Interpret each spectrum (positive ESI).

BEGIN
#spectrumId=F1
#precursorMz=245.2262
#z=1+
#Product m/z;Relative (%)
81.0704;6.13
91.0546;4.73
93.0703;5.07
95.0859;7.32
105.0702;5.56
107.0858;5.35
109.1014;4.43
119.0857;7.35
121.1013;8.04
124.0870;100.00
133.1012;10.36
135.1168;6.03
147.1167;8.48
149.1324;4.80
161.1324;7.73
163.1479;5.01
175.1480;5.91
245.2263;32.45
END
Composition C18H29+; not identified further. Some main peaks are unassigned, so the spectrum may be mixed. It comes off at 330 s.

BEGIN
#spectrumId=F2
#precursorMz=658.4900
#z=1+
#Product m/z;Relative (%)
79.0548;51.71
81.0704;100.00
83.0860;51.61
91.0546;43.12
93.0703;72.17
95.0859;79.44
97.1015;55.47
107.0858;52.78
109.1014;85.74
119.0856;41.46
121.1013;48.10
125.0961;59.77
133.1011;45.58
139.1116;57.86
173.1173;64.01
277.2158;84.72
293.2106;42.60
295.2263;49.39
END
Tentative composition C36H68NO9+. Another ion of the same compound would help confirm this. Confidence 0.68. It comes off at 327 s.
Annotated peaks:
  295.2263 C18H31O3+
  293.2106 C18H29O3+
  277.2158 C18H29O2+
  173.1173 C9H17O3+
  139.1116 C9H15O+
  119.0856 C9H11+
  109.1014 C8H13+
  107.0858 C8H11+
  97.1015 C7H13+
  95.0859 C7H11+
  93.0703 C7H9+
  91.0546 C7H7+
  83.0860 C6H11+
  81.0704 C6H9+
  79.0548 C6H7+

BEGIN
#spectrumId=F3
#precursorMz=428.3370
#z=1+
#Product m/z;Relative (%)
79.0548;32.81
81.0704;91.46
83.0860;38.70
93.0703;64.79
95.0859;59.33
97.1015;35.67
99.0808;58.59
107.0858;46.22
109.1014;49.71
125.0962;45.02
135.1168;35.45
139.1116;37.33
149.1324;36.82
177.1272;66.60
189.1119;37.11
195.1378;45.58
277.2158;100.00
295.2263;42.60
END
Composition C24H46NO5+; not identified further. Confidence 0.98. It comes off at 337 s.
Annotated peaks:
  295.2263 C18H31O3+
  195.1378 C12H19O2+
  189.1119 C9H17O4+
  177.1272 C12H17O+
  149.1324 C11H17+
  139.1116 C9H15O+
  135.1168 C10H15+
  109.1014 C8H13+
  107.0858 C8H11+
  99.0808 C6H11O+
  97.1015 C7H13+
  95.0859 C7H11+
  93.0703 C7H9+
  83.0860 C6H11+
  81.0704 C6H9+
  79.0548 C6H7+

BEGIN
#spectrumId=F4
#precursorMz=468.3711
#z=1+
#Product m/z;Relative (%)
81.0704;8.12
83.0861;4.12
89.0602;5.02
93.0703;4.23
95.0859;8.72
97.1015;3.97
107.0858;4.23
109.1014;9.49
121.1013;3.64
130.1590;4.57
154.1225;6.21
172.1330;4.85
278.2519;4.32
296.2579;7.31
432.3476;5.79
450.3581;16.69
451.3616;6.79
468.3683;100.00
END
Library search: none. No confident formula. Fragments with one fitting formula: 130.1590 C8H20N+, 109.1014 C8H13+, 107.0858 C8H11+, 97.1015 C7H13+, 95.0859 C7H11+, 93.0703 C7H9+, 89.0602 C4H9O2+, 83.0861 C6H11+, 81.0704 C6H9+. It comes off at 328 s.

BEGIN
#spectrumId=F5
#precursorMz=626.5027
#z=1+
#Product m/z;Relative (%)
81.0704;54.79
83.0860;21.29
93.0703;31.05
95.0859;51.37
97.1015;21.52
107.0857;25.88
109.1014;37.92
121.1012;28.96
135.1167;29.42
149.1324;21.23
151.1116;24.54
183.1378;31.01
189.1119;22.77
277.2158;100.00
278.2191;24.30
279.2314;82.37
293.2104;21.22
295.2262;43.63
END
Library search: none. No confident formula. Fragments with one fitting formula: 149.1324 C11H17+, 135.1167 C10H15+, 109.1014 C8H13+, 107.0857 C8H11+, 97.1015 C7H13+, 95.0859 C7H11+, 93.0703 C7H9+, 83.0860 C6H11+, 81.0704 C6H9+. It comes off at 339 s.

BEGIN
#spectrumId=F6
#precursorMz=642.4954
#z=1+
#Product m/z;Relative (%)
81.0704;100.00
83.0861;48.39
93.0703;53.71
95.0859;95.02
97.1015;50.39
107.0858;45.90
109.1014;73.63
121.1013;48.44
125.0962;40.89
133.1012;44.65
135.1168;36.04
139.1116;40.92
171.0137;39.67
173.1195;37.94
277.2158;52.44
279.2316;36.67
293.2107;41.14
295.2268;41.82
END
Tentative composition C36H68NO8+. This scan alone may not settle the call. Confidence 0.54. It comes off at 346 s.
Annotated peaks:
  295.2268 C18H31O3+
  293.2107 C18H29O3+
  279.2316 C18H31O2+
  277.2158 C18H29O2+
  173.1195 C12H15N+•
  171.0137 C3H7O8+
  139.1116 C9H15O+
  135.1168 C10H15+
  109.1014 C8H13+
  107.0858 C8H11+
  97.1015 C7H13+
  95.0859 C7H11+
  93.0703 C7H9+
  83.0861 C6H11+
  81.0704 C6H9+

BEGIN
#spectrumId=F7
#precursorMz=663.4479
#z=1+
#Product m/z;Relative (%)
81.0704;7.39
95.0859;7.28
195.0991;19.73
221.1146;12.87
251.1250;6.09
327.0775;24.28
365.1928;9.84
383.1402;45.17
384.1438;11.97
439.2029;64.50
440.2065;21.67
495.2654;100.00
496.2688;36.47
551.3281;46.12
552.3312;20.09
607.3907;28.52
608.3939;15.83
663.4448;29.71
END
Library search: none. No confident formula. Fragments with one fitting formula: 95.0859 C7H11+, 81.0704 C6H9+. It comes off at 338 s.

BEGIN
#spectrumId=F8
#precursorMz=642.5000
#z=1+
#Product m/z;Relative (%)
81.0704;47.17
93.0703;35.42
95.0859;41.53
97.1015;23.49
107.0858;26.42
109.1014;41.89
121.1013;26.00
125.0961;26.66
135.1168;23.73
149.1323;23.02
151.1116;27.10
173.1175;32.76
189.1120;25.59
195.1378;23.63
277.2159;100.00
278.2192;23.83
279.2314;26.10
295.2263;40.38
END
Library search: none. No confident formula. Fragments with one fitting formula: 173.1175 C9H17O3+, 149.1323 C11H17+, 135.1168 C10H15+, 109.1014 C8H13+, 107.0858 C8H11+, 97.1015 C7H13+, 95.0859 C7H11+, 93.0703 C7H9+, 81.0704 C6H9+. It comes off at 328 s.

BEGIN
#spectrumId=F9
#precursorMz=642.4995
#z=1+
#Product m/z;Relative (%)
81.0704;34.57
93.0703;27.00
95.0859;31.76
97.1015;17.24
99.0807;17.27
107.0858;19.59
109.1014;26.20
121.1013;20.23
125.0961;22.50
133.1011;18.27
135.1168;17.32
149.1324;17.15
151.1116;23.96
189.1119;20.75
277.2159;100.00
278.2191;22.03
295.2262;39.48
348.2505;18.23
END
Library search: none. No confident formula. Fragments with one fitting formula: 149.1324 C11H17+, 135.1168 C10H15+, 109.1014 C8H13+, 107.0858 C8H11+, 99.0807 C6H11O+, 97.1015 C7H13+, 95.0859 C7H11+, 93.0703 C7H9+, 81.0704 C6H9+. It comes off at 322 s.

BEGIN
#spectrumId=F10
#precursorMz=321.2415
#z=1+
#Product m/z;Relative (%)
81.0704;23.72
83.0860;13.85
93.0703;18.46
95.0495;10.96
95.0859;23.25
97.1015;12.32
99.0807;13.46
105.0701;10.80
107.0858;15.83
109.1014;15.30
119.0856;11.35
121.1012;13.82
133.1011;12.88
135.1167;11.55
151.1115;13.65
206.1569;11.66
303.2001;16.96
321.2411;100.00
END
Tentative composition C18H34NaO3+. Confidence 0.89. It comes off at 316 s.
Annotated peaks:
  321.2411 C18H34NaO3+ (precursor)
  151.1115 C10H15O+
  135.1167 C10H15+
  119.0856 C9H11+
  109.1014 C8H13+
  107.0858 C8H11+
  105.0701 C8H9+
  99.0807 C6H11O+
  97.1015 C7H13+
  95.0859 C7H11+
  95.0495 C6H7O+
  93.0703 C7H9+
  83.0860 C6H11+
  81.0704 C6H9+

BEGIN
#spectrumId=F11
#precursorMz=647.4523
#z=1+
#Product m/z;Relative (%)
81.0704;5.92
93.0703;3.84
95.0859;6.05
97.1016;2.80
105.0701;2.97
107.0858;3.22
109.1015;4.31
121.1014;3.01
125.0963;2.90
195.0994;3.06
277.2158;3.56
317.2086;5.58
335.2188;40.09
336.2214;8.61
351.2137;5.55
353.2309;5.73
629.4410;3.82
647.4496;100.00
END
Tentative composition C36H64NaO8+. This scan alone may not settle the call. Confidence 0.73. It comes off at 320 s.
Annotated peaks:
  647.4496 C36H64NaO8+ (precursor)
  629.4410 C36H62NaO7+ loss of H2O
  353.2309 C18H34NaO5+
  351.2137 C18H32NaO5+
  335.2188 C18H32NaO4+
  317.2086 C18H30NaO3+
  277.2158 C18H29O2+
  195.0994 C9H16NaO3+
  109.1015 C8H13+
  107.0858 C8H11+
  105.0701 C8H9+
  97.1016 C7H13+
  95.0859 C7H11+
  93.0703 C7H9+
  81.0704 C6H9+

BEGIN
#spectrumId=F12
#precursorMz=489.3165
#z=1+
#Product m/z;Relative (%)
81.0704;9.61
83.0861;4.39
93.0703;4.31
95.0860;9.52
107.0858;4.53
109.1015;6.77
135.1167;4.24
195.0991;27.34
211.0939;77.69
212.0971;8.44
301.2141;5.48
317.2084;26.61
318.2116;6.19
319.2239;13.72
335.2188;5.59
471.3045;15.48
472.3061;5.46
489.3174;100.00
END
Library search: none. No confident formula. Fragments with one fitting formula: 135.1167 C10H15+, 109.1015 C8H13+, 107.0858 C8H11+, 95.0860 C7H11+, 93.0703 C7H9+, 83.0861 C6H11+, 81.0704 C6H9+. It comes off at 331 s.

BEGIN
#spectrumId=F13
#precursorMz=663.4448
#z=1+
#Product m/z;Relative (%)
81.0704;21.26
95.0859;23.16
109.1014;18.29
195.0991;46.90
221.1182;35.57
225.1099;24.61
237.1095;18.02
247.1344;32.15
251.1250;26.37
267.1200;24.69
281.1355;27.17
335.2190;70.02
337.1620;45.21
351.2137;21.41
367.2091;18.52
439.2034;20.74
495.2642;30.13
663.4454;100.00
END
Ion C36H64NaO9+, likely [M+Na]+ of C36H64O9; structure open. This scan alone may not settle the call. Confidence 0.72. It comes off at 332 s.
Annotated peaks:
  663.4454 C36H64NaO9+ (precursor)
  367.2091 C18H32NaO6+
  351.2137 C18H32NaO5+
  337.1620 C16H26NaO6+
  335.2190 C18H32NaO4+
  281.1355 C13H22NaO5+
  267.1200 C12H20NaO5+
  251.1250 C12H20NaO4+
  237.1095 C11H18NaO4+
  225.1099 C10H18NaO4+
  221.1182 C13H17O3+
  195.0991 C9H16NaO3+
  109.1014 C8H13+
  95.0859 C7H11+
  81.0704 C6H9+

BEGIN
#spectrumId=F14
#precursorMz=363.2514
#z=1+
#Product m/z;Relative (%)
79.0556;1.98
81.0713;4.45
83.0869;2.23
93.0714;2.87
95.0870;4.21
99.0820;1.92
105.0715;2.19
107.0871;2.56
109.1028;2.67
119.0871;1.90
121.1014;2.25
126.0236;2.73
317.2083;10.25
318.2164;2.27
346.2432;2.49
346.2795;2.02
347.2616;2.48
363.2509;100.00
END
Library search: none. No confident formula. It comes off at 311 s.

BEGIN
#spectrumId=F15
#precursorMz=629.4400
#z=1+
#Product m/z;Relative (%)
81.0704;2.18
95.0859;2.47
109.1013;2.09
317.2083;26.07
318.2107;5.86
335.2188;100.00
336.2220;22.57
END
Ion C36H62NaO7+, likely [M+Na]+ of C36H62O7; structure open. Confidence 0.75. It comes off at 317 s.
Annotated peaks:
  335.2188 C18H32NaO4+
  317.2083 C18H30NaO3+

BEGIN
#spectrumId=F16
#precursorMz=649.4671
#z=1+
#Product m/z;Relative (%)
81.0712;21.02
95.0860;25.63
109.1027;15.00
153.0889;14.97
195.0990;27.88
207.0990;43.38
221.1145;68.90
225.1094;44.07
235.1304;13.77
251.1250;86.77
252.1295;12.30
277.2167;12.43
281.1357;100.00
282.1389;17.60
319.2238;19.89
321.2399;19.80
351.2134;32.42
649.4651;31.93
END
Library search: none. No confident formula. Fragments with one fitting formula: 95.0860 C7H11+. It comes off at 344 s.

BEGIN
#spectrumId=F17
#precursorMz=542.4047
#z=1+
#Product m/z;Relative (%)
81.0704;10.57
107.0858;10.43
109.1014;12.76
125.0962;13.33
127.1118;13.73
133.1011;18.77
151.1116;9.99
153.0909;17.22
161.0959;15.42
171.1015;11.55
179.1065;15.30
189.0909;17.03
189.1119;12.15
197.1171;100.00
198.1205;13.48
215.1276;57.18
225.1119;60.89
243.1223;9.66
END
Tentative composition C30H56NO7+. Confidence 0.70. It comes off at 343 s.
Annotated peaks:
  243.1223 C12H19O5+
  225.1119 C12H17O4+
  215.1276 C11H19O4+
  197.1171 C11H17O3+
  189.1119 C9H17O4+
  189.0909 C12H13O2+
  179.1065 C11H15O2+
  171.1015 C9H15O3+
  161.0959 C11H13O+
  153.0909 C9H13O2+
  151.1116 C10H15O+
  127.1118 C8H15O+
  109.1014 C8H13+
  107.0858 C8H11+
  81.0704 C6H9+

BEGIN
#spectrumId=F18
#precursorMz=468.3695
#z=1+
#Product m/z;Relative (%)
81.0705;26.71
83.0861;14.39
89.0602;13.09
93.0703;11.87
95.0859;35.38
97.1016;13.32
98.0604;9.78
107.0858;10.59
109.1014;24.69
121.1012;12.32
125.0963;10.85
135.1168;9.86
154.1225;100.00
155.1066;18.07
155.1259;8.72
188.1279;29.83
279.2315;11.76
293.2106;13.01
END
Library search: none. Tentative formulas, best first: C27H50NO5+ (score 0.59, explains 96%). Under C27H50NO5+: fragments: 293.2106 C18H29O3+, 279.2315 C18H31O2+, 188.1279 C9H18NO3+, 155.1066 C9H15O2+, 154.1225 C9H16NO+, 135.1168 C10H15+, 109.1014 C8H13+, 107.0858 C8H11+, 97.1016 C7H13+, 95.0859 C7H11+, 93.0703 C7H9+, 83.0861 C6H11+, 81.0705 C6H9+. It comes off at 342 s.

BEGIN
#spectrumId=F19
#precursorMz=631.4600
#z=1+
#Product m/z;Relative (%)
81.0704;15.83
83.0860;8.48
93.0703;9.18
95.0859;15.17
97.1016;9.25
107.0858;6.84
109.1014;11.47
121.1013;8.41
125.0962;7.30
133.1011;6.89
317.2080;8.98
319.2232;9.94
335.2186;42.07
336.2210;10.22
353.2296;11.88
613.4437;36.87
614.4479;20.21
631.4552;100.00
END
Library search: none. No confident formula. Fragments with one fitting formula: 109.1014 C8H13+, 107.0858 C8H11+, 97.1016 C7H13+, 95.0859 C7H11+, 93.0703 C7H9+, 83.0860 C6H11+, 81.0704 C6H9+. It comes off at 333 s.

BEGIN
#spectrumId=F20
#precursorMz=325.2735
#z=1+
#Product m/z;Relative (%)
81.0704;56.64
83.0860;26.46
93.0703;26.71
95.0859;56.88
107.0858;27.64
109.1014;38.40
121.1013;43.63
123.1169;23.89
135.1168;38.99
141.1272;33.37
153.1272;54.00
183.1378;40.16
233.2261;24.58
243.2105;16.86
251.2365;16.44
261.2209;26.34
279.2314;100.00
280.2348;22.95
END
Ion C20H37O3+, likely [M+H]+ of C20H36O3; structure open. Confidence 0.99. It comes off at 343 s.
Annotated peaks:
  279.2314 C18H31O2+ loss of C2H6O
  261.2209 C18H29O+ loss of C2H8O2
  251.2365 C17H31O+ loss of C3H6O2
  243.2105 C18H27+ loss of C2H10O3
  233.2261 C17H29+ loss of C3H8O3
  183.1378 C11H19O2+
  153.1272 C10H17O+
  141.1272 C9H17O+
  135.1168 C10H15+
  123.1169 C9H15+
  109.1014 C8H13+
  107.0858 C8H11+
  95.0859 C7H11+
  93.0703 C7H9+
  83.0860 C6H11+
  81.0704 C6H9+

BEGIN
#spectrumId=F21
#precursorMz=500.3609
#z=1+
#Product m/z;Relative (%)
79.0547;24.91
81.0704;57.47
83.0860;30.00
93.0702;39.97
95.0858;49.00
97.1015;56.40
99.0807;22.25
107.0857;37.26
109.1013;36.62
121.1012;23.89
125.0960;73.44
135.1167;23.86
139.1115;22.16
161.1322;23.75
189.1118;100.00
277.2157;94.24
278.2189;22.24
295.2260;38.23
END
Ion C27H50NO7+, likely [M+NH4]+ of C27H46O7; structure open. Confidence 0.75. It comes off at 319 s.
Annotated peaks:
  295.2260 C18H31O3+
  277.2157 C18H29O2+
  189.1118 C9H17O4+
  161.1322 C12H17+
  139.1115 C9H15O+
  135.1167 C10H15+
  109.1013 C8H13+
  107.0857 C8H11+
  99.0807 C6H11O+
  97.1015 C7H13+
  95.0858 C7H11+
  93.0702 C7H9+
  83.0860 C6H11+
  81.0704 C6H9+
  79.0547 C6H7+

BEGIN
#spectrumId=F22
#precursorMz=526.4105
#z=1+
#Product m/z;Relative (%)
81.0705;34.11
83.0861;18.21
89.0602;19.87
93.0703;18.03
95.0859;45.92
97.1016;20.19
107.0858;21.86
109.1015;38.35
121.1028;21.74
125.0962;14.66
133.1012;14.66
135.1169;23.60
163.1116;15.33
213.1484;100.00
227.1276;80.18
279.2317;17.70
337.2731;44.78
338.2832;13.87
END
Tentative composition C30H56NO6+. Confidence 0.57. It comes off at 346 s.
Annotated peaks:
  337.2731 C21H37O3+
  279.2317 C18H31O2+
  227.1276 C12H19O4+
  213.1484 C12H21O3+
  163.1116 C11H15O+
  135.1169 C10H15+
  109.1015 C8H13+
  107.0858 C8H11+
  97.1016 C7H13+
  95.0859 C7H11+
  93.0703 C7H9+
  83.0861 C6H11+
  81.0705 C6H9+

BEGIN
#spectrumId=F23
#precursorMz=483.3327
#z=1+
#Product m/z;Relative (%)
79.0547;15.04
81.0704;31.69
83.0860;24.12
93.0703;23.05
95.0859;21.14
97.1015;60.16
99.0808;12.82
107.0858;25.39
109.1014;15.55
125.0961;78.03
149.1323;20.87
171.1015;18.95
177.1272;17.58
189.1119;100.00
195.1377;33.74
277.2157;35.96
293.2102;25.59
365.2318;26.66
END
Tentative composition C27H47O7+. This scan alone may not settle the call. Confidence 0.77. It comes off at 320 s.
Annotated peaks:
  365.2318 C21H33O5+
  277.2157 C18H29O2+
  195.1377 C12H19O2+
  189.1119 C9H17O4+
  177.1272 C12H17O+
  171.1015 C9H15O3+
  149.1323 C11H17+
  109.1014 C8H13+
  107.0858 C8H11+
  99.0808 C6H11O+
  97.1015 C7H13+
  95.0859 C7H11+
  93.0703 C7H9+
  83.0860 C6H11+
  81.0704 C6H9+
  79.0547 C6H7+

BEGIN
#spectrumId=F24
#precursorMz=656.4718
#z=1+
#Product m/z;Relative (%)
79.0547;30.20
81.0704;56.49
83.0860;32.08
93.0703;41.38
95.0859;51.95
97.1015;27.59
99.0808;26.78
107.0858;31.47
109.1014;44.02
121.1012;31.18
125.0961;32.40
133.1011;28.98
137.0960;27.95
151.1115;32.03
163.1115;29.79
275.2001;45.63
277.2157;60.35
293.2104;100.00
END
Tentative composition C36H66NO9+. Confidence 0.56. It comes off at 320 s.
Annotated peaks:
  293.2104 C18H29O3+
  277.2157 C18H29O2+
  275.2001 C18H27O2+
  163.1115 C11H15O+
  151.1115 C10H15O+
  137.0960 C9H13O+
  109.1014 C8H13+
  107.0858 C8H11+
  99.0808 C6H11O+
  97.1015 C7H13+
  95.0859 C7H11+
  93.0703 C7H9+
  83.0860 C6H11+
  81.0704 C6H9+
  79.0547 C6H7+

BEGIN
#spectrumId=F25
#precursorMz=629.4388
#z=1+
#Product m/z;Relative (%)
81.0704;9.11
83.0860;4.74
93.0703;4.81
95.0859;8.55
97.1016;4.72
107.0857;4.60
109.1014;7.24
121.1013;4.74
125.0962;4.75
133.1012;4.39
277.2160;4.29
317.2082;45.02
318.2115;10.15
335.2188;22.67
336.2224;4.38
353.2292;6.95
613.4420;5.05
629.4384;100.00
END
Ion C36H62NaO7+, likely [M+Na]+ of C36H62O7; structure open. Confidence 0.71. It comes off at 335 s.
Annotated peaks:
  629.4384 C36H62NaO7+ (precursor)
  353.2292 C18H34NaO5+
  335.2188 C18H32NaO4+
  317.2082 C18H30NaO3+
  277.2160 C18H29O2+
  109.1014 C8H13+
  107.0857 C8H11+
  97.1016 C7H13+
  95.0859 C7H11+
  93.0703 C7H9+
  83.0860 C6H11+
  81.0704 C6H9+

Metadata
Source given for the study: Homo sapiens
Acquired on: Q Exactive
Preparation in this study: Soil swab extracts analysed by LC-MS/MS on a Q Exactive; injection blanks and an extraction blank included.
Sample metadata: health: post rupture; material: soil beneath corpse left hip; setting: pine forest; time: 14 days since placement; treatment: corpse decomposition
Title: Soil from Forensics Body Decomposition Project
Tags: Corpse, Swab, Decomposition
